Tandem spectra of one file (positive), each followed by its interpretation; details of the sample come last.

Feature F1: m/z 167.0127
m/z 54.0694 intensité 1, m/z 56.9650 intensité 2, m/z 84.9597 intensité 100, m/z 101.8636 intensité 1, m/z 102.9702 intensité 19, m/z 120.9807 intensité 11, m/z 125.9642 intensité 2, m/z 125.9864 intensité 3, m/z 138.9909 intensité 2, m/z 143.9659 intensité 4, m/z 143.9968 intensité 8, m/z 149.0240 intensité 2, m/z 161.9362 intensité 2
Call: Reads as inorganic or metal-containing ion. Retention 1.2 min.

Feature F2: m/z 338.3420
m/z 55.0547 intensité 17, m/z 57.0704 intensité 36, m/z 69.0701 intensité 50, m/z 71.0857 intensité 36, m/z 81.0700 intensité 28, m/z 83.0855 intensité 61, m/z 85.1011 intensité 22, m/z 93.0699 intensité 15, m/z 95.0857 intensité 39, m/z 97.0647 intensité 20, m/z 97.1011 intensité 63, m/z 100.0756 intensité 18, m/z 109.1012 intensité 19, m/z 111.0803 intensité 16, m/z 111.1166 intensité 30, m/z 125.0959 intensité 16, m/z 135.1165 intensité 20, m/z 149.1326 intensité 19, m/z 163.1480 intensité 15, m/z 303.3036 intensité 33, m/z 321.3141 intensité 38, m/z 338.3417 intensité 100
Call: Ion C22H44NO+, likely [M+H]+ of C22H43NO; structure open. Class: Fatty Acyls. Retention 7.4 min.
Assigned peaks: m/z 338.3417 C22H44NO+ precursor | m/z 321.3141 C22H41O+ | m/z 303.3036 C22H39+ | m/z 163.1480 C12H19+ | m/z 149.1326 C11H17+ | m/z 135.1165 C10H15+ | m/z 125.0959 C8H13O+ | m/z 111.1166 C8H15+ | m/z 111.0803 C7H11O+ | m/z 109.1012 C8H13+ | m/z 100.0756 C5H10NO+ | m/z 97.1011 C7H13+ | m/z 97.0647 C6H9O+ | m/z 95.0857 C7H11+ | m/z 93.0699 C7H9+ | m/z 85.1011 C6H13+ | m/z 83.0855 C6H11+ | m/z 81.0700 C6H9+ | m/z 71.0857 C5H11+ | m/z 69.0701 C5H9+ | m/z 57.0704 C4H9+ | m/z 55.0547 C4H7+

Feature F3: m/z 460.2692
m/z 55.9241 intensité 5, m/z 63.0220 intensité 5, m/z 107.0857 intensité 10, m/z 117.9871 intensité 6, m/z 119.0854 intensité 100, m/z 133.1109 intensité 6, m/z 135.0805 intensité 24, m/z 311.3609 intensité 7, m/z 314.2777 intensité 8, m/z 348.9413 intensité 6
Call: Best ion formula, uncertain: C26H38NO6+. A better scan would help confirm this. Retention 8.5 min.
Assigned peaks: m/z 135.0805 C9H11O+ | m/z 119.0854 C9H11+ | m/z 107.0857 C8H11+ | m/z 63.0220 C5H3+
Ranked candidates for C26H34O6 [M+NH4]+: CC(C)(CCCOc1ccc(OCCCC(C)(C)C(=O)O)c(-c2ccccc2)c1)C(=O)O, p=0.13 | not listed, p=0.87

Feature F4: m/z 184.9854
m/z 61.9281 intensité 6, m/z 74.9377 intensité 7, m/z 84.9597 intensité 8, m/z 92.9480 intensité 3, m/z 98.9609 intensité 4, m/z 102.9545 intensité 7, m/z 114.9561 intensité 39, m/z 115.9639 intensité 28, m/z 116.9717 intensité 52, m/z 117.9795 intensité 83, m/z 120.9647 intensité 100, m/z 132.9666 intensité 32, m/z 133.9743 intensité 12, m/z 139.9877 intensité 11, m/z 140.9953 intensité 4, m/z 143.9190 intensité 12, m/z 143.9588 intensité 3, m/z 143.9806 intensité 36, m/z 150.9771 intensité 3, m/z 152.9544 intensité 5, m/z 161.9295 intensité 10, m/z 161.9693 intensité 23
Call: Reads as inorganic or metal-containing ion. Retention 10.3 min.

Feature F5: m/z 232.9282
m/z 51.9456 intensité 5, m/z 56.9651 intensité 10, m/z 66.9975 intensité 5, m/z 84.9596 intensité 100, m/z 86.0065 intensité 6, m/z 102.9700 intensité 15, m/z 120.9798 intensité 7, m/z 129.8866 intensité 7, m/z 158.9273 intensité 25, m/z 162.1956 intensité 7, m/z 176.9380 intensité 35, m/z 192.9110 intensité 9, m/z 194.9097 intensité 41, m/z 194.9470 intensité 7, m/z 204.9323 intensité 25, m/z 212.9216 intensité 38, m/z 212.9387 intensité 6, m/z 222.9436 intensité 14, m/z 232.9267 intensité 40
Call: Reads as inorganic or metal-containing ion. Retention 10.3 min.

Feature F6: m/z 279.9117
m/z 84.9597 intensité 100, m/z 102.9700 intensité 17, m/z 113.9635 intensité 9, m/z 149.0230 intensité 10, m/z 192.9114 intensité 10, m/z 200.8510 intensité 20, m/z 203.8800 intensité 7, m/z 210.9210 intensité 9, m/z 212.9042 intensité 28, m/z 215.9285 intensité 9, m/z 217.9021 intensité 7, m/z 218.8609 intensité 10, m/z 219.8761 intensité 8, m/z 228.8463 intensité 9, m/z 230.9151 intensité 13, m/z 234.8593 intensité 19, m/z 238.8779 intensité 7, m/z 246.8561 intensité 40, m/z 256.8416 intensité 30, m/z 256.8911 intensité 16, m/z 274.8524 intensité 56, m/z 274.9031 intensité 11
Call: Reads as inorganic or metal-containing ion. Retention 10.3 min.

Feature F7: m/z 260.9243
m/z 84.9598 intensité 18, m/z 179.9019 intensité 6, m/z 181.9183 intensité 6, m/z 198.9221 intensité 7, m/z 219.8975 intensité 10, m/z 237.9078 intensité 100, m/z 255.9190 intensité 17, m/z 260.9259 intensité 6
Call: Reads as inorganic or metal-containing ion. Retention 10.4 min.

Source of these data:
MS platform: Q Exactive
Study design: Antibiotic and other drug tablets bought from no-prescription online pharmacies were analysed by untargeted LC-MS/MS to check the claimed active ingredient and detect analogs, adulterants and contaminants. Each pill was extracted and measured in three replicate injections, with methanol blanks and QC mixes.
Drug class: beta-lactam
Treatment: Cephalexin
Material: drug tablet or capsule
Extract: methanol-water (1:1)
Method: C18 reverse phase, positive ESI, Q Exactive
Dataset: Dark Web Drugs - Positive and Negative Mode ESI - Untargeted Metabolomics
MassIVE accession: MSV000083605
